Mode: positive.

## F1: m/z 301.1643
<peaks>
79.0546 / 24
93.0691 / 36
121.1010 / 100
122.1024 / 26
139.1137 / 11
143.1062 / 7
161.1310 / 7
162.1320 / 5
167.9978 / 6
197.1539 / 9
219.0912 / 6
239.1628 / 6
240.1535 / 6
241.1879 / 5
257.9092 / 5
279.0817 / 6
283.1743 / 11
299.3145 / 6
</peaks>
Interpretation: Likely formula C15H24O6 ([M+H]+, ion C15H25O6+). Estimated probability 0.80. tR 277 s.
Peak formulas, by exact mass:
- 79.0546 C6H7+
- 93.0691 C7H9+
- 121.1010 C9H13+
- 143.1062 C8H15O2+
- 161.1310 C12H17+
- 197.1539 C12H21O2+
- 239.1628 C14H23O3+ (CH2O3 lost)

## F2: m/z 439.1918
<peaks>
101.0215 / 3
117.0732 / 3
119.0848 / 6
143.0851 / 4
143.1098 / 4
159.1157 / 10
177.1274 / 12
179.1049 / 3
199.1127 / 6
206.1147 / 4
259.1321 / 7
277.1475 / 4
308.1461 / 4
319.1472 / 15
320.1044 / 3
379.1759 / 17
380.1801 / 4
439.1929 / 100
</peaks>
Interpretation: Tentative composition C20H32NaO9+. This scan alone may not settle the call. Estimated probability 0.81. tR 273 s.
Peak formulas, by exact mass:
- 101.0215 C2H6NaO3+
- 119.0848 C9H11+
- 143.0851 C11H11+
- 159.1157 C12H15+
- 177.1274 C12H17O+
- 179.1049 C11H15O2+
- 379.1759 C20H27O7+ (H5NaO2 lost)
- 439.1929 precursor

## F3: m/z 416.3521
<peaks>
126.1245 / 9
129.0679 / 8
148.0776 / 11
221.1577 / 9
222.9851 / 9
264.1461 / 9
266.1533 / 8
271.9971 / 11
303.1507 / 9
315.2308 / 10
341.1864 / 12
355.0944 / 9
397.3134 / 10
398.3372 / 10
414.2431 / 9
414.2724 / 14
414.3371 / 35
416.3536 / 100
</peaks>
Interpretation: The ion is C27H46NO2+. tR 281 s.

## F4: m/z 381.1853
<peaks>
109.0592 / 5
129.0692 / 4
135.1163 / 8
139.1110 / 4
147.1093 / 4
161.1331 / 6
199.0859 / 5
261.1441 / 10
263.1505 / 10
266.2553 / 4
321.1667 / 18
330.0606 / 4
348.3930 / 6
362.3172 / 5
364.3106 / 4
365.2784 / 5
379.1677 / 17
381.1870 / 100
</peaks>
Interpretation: Tentative composition C18H30NaO7+. This scan alone may not settle the call. tR 285 s.

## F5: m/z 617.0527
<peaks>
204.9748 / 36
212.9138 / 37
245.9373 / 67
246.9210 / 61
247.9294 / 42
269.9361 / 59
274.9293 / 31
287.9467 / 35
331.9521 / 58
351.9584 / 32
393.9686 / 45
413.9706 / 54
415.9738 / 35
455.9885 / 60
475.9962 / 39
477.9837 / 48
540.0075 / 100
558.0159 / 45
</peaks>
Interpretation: Reads as inorganic or metal-containing ion. Estimated probability 0.80. tR 274 s.

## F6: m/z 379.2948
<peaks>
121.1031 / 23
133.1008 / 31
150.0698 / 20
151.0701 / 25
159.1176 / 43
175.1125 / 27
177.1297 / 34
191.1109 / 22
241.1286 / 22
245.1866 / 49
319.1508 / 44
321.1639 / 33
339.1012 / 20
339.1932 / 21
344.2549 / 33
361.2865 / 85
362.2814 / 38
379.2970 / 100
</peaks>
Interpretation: Tentative composition C22H39N2O3+. This scan alone may not settle the call. tR 270 s.

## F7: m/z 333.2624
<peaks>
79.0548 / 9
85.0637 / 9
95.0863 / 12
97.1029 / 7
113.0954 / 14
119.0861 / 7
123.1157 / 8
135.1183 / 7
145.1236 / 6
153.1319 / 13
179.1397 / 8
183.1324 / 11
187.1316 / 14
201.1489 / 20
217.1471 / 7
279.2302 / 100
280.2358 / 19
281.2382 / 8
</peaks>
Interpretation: Likely formula C18H36O5 ([M+H]+, ion C18H37O5+). Estimated probability 0.83. tR 286 s.
Peak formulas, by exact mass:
- 79.0548 C6H7+
- 85.0637 C5H9O+
- 113.0954 C7H13O+
- 119.0861 C9H11+
- 123.1157 C9H15+
- 187.1316 C10H19O3+
- 201.1489 C11H21O3+
- 279.2302 C18H31O2+ (3 H2O lost)

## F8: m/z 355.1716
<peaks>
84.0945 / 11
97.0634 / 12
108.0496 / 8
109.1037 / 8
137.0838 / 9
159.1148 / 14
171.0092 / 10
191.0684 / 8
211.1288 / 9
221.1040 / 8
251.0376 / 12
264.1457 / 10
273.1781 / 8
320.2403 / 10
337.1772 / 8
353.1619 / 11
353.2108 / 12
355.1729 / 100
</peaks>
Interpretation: Tentative composition C16H28NaO7+. tR 284 s.

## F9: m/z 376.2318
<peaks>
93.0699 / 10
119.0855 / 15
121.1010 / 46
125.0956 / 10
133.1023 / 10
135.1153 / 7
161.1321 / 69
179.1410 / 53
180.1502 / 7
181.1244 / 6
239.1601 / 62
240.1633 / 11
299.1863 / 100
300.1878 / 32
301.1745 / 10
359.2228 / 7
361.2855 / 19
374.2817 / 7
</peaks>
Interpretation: The ion is C18H34NO7+. This scan alone may not settle the call. tR 279 s.

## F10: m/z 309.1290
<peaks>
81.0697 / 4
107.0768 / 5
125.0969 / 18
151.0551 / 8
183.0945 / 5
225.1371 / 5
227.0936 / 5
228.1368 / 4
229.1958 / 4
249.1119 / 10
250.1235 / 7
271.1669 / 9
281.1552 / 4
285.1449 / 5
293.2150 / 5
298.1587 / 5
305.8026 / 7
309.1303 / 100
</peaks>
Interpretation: Tentative composition C14H22NaO6+. This scan alone may not settle the call. tR 271 s.

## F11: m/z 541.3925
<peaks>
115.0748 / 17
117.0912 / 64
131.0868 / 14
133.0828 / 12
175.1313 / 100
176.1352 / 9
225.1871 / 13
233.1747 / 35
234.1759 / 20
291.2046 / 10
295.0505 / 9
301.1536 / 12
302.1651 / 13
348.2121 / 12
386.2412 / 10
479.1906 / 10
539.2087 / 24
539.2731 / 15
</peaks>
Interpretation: [M+H]+ of C27H56O10, probably PPG (9), CC(O)COC(C)COC(C)COC(C)COC(C)COC(C)COC(C)COC(C)COC(C)CO. Estimated probability 0.83. tR 281 s.
Candidates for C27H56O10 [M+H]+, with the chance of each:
- PPG (9), CC(O)COC(C)COC(C)COC(C)COC(C)COC(C)COC(C)COC(C)COC(C)CO: 0.83
- something else: 0.17
Peak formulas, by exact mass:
- 115.0748 C6H11O2+
- 117.0912 C6H13O2+
- 175.1313 C9H19O3+
- 233.1747 C12H25O4+

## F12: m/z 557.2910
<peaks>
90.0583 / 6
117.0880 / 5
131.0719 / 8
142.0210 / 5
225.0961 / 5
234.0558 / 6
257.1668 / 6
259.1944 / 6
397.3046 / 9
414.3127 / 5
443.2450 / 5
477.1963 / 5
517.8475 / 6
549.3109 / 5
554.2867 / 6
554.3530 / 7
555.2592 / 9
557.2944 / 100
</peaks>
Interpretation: Tentative composition C24H41N6O9+. The call may need more than this one scan. tR 285 s.

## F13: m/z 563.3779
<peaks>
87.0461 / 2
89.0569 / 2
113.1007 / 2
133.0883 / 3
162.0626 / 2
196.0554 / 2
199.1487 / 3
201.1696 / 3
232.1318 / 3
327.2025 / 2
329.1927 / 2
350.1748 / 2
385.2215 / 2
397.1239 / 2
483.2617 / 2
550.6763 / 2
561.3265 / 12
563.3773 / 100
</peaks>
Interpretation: Tentative composition C27H56NaO10+. Another ion of the same compound would help confirm this. tR 280 s.

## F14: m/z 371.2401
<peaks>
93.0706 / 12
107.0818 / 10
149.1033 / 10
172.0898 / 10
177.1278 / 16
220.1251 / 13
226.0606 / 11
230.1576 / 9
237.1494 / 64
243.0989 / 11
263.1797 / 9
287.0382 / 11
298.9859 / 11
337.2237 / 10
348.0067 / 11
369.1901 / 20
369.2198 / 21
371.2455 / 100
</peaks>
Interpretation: Unassigned. tR 275 s.

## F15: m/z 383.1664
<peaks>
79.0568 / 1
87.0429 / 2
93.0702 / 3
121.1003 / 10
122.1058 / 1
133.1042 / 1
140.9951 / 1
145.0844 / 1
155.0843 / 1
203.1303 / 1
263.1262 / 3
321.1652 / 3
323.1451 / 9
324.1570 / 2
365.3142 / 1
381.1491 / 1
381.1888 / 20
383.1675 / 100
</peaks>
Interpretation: Likely formula C17H28O8 ([M+Na]+, ion C17H28NaO8+). Class: Carboxylic acids and derivatives. Estimated probability 0.95. tR 277 s.
Candidates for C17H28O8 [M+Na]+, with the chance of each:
- 4,6,8-triacetyloxynonan-2-yl acetate, CC(=O)OC(C)CC(CC(CC(C)OC(C)=O)OC(C)=O)OC(C)=O: 0.30
- [5-acetyloxy-3,3-bis(2-acetyloxyethyl)pentyl] acetate, CC(=O)OCCC(CCOC(C)=O)(CCOC(C)=O)CCOC(C)=O: 0.20
- [(2R,3R,4R,5S)-3,4,5-triacetyloxynonan-2-yl] acetate, CCCCC(OC(C)=O)C(OC(C)=O)C(OC(C)=O)C(C)OC(C)=O: 0.07
- [(2S,3S,4R)-2,3,4-triacetyloxynonyl] acetate, CCCCCC(OC(C)=O)C(OC(C)=O)C(COC(C)=O)OC(C)=O: 0.04
- something else: 0.39
Peak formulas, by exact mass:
- 87.0429 C4H7O2+
- 93.0702 C7H9+
- 121.1003 C9H13+
- 145.0844 C7H13O3+
- 155.0843 C12H11+
- 263.1262 C15H19O4+
- 321.1652 C16H26NaO5+ (CH2O3 lost)
- 323.1451 C15H24NaO6+ (C2H4O2 lost)
- 383.1675 precursor

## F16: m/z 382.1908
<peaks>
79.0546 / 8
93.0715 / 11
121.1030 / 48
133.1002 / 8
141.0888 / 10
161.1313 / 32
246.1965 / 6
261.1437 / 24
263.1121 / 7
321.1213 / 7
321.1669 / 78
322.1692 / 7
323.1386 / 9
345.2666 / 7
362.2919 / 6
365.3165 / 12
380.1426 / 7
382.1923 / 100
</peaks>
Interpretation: By mass alone: 161.1313 C12H17+, 133.1002 C10H13+, 79.0546 C6H7+. tR 279 s.

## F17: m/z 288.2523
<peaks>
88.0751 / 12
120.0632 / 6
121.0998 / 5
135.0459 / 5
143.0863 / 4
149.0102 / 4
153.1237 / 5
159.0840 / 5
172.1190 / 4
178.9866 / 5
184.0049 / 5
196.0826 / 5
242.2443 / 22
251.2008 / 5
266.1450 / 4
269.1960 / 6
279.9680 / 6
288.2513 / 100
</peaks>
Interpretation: Likely formula C16H33NO3 ([M+H]+, ion C16H34NO3+). tR 285 s.

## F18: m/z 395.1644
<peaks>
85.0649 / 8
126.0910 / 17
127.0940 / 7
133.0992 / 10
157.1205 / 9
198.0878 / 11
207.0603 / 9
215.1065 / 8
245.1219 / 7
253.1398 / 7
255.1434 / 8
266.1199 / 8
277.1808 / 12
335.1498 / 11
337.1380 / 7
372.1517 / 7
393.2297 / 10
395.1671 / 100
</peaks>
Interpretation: The ion at 198.0878 would be the monomer if this is a proton-bound dimer. Neutral losses: C5H7NO3 to 266.1199. By mass alone: 85.0649 C5H9O+. tR 284 s.

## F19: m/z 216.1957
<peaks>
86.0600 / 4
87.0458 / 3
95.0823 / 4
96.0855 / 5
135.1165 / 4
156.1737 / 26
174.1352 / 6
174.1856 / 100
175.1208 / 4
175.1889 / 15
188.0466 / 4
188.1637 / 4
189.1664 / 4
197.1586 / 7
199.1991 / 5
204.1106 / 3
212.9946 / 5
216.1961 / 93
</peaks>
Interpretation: Likely formula C12H25NO2 ([M+H]+, ion C12H26NO2+). This scan alone may not settle the call. Estimated probability 0.80. tR 269 s.
Peak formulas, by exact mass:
- 156.1737 C10H22N+ (C2H4O2 lost)
- 174.1856 C10H24NO+ (C2H2O lost)
- 216.1961 precursor

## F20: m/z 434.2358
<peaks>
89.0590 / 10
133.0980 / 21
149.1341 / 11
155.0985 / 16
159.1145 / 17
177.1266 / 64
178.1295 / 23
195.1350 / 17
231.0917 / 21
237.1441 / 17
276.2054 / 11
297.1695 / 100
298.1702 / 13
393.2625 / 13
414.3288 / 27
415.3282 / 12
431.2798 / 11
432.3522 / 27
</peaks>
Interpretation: Tentative composition C20H36NO9+. This scan alone may not settle the call. Some main peaks are unassigned, so the spectrum may be mixed. tR 274 s.

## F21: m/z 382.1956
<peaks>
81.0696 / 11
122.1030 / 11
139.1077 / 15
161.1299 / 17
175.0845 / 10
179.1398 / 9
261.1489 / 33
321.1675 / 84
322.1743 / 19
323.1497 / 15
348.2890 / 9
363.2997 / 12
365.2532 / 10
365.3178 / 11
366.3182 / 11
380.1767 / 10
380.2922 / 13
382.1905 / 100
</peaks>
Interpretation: Neutral losses: C2H4O2 to 322.1743. By mass alone: 81.0696 C6H9+. tR 281 s.

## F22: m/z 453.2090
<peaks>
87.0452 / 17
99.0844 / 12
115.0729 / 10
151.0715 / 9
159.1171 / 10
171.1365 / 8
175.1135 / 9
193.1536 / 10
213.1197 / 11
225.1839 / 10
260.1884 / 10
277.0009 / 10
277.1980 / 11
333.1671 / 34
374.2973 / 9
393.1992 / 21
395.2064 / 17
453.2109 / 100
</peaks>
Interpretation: Tentative composition C21H34NaO9+. This scan alone may not settle the call. tR 282 s.

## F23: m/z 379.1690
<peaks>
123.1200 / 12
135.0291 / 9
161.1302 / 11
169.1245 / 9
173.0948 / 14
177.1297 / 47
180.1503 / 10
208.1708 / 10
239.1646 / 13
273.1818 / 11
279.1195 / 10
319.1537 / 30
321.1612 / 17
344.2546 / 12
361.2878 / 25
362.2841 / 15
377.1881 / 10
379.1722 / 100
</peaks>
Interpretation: The ion is C18H28NaO7+. This scan alone may not settle the call. tR 273 s.

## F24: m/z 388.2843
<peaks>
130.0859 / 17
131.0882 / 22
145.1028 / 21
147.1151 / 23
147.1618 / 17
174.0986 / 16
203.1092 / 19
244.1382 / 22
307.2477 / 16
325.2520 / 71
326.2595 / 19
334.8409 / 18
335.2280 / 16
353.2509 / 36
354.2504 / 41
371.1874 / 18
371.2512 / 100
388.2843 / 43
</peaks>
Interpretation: Tentative composition C24H38NO3+. tR 277 s.

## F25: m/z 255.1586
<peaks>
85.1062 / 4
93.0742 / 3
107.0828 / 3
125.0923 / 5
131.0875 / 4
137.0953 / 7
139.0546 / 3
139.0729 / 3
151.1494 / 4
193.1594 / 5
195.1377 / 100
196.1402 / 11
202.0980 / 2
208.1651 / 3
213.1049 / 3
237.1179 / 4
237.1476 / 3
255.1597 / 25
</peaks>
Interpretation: Likely formula C14H22O4 ([M+H]+, ion C14H23O4+). This scan alone may not settle the call. Estimated probability 0.85. tR 269 s.
Peak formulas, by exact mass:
- 137.0953 C9H13O+
- 195.1377 C12H19O2+ (C2H4O2 lost)
- 255.1597 precursor

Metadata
Organism or sample type: Homo sapiens
Instrument: maXis
Study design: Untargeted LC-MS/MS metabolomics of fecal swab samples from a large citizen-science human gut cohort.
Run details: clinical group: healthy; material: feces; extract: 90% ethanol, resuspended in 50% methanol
Dataset: AmericanGut3K dataset
MassIVE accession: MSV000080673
